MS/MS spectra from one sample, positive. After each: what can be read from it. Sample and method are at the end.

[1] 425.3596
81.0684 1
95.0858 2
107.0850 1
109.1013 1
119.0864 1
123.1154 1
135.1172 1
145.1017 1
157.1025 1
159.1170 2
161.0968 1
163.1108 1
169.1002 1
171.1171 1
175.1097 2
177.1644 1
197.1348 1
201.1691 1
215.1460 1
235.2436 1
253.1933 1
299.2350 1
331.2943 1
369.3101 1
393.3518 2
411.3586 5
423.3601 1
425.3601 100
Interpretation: Composition C24H50NaO4+; not identified further. This ion alone may not settle the call. Elutes at 503 s.

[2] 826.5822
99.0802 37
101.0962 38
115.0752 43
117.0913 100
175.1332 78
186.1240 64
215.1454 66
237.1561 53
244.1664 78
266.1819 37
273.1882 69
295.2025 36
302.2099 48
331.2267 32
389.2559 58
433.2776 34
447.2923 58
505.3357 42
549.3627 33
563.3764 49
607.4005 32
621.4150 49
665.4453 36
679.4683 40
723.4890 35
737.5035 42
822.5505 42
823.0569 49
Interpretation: By mass alone: 117.0913 C6H13O2+, 115.0752 C6H11O2+, 101.0962 C6H13O+. Elutes at 506 s.

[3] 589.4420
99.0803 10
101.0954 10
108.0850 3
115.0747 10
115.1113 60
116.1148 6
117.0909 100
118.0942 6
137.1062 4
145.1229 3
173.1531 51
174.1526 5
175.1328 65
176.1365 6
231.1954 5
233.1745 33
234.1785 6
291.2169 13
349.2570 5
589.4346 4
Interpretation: By mass alone: 117.0909 C6H13O2+, 99.0803 C6H11O+. Tentative formulas, best first: C31H61N2O8+, score 0.38. Elutes at 507 s.

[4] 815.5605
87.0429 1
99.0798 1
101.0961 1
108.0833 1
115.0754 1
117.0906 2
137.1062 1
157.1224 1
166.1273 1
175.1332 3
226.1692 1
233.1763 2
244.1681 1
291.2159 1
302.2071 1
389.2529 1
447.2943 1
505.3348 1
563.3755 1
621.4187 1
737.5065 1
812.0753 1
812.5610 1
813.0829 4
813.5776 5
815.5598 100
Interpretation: Ion formula probably C42H82NNaO10P+. What was isolated is the M+1 isotope of that ion. Elutes at 509 s.

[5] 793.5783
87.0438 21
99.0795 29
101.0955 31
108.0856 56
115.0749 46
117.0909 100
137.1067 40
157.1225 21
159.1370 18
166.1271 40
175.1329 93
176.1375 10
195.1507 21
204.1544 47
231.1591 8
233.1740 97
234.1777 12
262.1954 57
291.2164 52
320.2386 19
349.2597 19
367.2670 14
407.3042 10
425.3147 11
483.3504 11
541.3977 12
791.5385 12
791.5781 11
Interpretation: By mass alone: 157.1225 C9H17O2+, 137.1067 C8H13N2+, 117.0909 C6H13O2+, 87.0438 C4H7O2+. Elutes at 509 s.

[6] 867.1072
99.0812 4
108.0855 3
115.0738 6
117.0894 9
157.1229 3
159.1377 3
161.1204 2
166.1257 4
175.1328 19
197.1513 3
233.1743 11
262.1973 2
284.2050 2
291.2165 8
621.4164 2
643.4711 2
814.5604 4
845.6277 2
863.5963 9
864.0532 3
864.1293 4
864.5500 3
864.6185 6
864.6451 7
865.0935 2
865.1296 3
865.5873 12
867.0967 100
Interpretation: By mass alone: 159.1377 C9H19O2+, 157.1229 C9H17O2+, 99.0812 C6H11O+. Elutes at 511 s.

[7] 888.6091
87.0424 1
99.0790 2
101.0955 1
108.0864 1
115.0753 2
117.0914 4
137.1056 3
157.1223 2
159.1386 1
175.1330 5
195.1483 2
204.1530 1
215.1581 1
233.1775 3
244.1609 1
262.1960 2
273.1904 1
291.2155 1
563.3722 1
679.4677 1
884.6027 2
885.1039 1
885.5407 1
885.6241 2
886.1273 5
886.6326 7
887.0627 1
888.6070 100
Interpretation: By mass alone: 159.1386 C9H19O2+, 157.1223 C9H17O2+, 117.0914 C6H13O2+, 115.0753 C6H11O2+. Elutes at 511 s.

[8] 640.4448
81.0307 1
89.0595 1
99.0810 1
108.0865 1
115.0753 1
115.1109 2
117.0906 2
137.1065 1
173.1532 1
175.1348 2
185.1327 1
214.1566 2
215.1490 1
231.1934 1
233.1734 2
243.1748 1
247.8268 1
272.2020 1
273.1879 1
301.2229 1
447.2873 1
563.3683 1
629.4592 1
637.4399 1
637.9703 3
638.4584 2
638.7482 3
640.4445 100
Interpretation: By mass alone: 115.0753 C6H11O2+, 99.0810 C6H11O+, 89.0595 C4H9O2+. Elutes at 512 s.

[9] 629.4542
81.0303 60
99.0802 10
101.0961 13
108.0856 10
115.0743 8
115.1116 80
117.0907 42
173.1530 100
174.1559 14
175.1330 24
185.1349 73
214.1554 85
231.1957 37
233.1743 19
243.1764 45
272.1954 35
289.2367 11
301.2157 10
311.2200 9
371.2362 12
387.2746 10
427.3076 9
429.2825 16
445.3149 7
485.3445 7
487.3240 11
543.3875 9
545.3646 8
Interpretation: By mass alone: 115.1116 C7H15O+, 101.0961 C6H13O+, 99.0802 C6H11O+. Elutes at 513 s.

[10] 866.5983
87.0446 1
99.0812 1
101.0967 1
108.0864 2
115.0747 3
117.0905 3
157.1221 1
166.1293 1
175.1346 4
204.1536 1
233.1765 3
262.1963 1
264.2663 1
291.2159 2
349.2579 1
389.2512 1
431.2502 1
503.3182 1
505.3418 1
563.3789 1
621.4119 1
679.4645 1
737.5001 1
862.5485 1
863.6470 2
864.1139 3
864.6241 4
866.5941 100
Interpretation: By mass alone: 101.0967 C6H13O+, 87.0446 C4H7O2+. Elutes at 513 s.

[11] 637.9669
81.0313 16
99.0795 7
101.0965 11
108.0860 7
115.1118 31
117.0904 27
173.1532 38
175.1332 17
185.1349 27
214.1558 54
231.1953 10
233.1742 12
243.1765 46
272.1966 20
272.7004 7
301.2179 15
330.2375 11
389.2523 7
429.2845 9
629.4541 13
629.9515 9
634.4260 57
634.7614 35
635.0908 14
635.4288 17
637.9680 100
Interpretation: By mass alone: 115.1118 C7H15O+, 101.0965 C6H13O+. Elutes at 515 s.

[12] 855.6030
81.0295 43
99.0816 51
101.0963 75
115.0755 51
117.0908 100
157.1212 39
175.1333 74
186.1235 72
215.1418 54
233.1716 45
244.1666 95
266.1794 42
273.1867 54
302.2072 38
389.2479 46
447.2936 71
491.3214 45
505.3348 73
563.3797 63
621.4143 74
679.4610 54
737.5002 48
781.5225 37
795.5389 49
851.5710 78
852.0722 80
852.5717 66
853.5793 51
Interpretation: By mass alone: 115.0755 C6H11O2+, 101.0963 C6H13O+. Elutes at 516 s.

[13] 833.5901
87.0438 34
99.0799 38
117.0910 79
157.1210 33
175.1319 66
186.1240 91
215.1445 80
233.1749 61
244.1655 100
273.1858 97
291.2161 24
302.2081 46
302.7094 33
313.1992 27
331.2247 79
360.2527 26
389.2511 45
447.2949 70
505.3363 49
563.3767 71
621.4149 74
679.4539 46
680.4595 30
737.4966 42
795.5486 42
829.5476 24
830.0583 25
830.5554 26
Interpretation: By mass alone: 117.0910 C6H13O2+, 87.0438 C4H7O2+. Elutes at 516 s.

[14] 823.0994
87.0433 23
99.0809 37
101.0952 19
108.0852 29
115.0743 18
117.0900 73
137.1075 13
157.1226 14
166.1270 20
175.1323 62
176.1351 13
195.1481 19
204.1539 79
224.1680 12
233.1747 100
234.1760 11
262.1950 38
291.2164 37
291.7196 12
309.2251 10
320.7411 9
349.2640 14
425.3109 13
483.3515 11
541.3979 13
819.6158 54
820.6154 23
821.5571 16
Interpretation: By mass alone: 157.1226 C9H17O2+, 137.1075 C8H13N2+, 99.0809 C6H11O+, 87.0433 C4H7O2+. Elutes at 517 s.

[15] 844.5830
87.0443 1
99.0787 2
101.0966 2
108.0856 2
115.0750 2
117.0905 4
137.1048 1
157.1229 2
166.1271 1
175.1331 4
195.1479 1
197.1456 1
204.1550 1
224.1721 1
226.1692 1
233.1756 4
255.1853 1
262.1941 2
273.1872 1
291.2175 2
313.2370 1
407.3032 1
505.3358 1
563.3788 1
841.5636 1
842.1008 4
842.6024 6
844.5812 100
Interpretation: Ion formula probably C47H84NNaO8P+. This ion alone may not settle the call. (p = 0.73). Elutes at 517 s.
Annotated peaks: 844.5812 precursor; 313.2370 C18H33O4+; 291.2175 C15H31O5+; 233.1756 C12H25O4+; 175.1331 C9H19O3+; 157.1229 C9H17O2+; 117.0905 C6H13O2+; 115.0750 C6H11O2+; 101.0966 C6H13O+; 87.0443 C4H7O2+

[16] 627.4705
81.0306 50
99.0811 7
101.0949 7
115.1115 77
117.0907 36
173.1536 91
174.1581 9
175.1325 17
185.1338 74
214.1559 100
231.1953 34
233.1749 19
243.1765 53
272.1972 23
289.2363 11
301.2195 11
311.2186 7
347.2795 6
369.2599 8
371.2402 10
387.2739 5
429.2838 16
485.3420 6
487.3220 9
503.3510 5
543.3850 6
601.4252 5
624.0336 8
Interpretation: By mass alone: 173.1536 C10H21O2+, 99.0811 C6H11O+. Elutes at 517 s.

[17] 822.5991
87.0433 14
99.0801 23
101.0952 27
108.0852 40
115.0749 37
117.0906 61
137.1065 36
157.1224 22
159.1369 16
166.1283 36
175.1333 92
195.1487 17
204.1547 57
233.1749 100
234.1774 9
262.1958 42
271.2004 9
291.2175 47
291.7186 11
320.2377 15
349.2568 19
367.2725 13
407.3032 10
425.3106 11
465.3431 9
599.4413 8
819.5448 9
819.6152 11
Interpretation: Ion formula probably C47H85NO8P+. Elutes at 519 s.
Annotated peaks: 599.4413 C34H64O6P+; 407.3032 C24H41NO4+•; 367.2725 C21H37NO4+•; 320.2377 C23H30N+; 291.2175 C15H31O5+; 233.1749 C12H25O4+; 175.1333 C9H19O3+; 159.1369 C9H19O2+; 157.1224 C9H17O2+; 117.0906 C6H13O2+; 115.0749 C6H11O2+; 101.0952 C6H13O+; 99.0801 C6H11O+; 87.0433 C4H7O2+

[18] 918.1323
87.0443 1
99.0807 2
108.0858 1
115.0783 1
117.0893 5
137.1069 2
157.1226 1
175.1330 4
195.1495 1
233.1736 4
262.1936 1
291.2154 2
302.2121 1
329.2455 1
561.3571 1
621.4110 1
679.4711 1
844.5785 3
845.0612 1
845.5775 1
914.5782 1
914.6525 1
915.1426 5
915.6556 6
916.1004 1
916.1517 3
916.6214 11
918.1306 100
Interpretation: By mass alone: 157.1226 C9H17O2+, 137.1069 C8H13N2+, 99.0807 C6H11O+, 87.0443 C4H7O2+. Elutes at 519 s.

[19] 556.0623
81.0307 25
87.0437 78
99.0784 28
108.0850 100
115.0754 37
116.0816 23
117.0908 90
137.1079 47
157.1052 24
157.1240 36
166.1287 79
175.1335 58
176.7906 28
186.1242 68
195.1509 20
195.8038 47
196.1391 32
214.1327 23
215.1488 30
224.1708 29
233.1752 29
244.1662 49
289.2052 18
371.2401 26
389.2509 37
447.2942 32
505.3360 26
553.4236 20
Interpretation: By mass alone: 137.1079 C8H13N2+, 117.0908 C6H13O2+, 116.0816 C4H10N3O+, 115.0754 C6H11O2+, 87.0437 C4H7O2+. Elutes at 519 s.
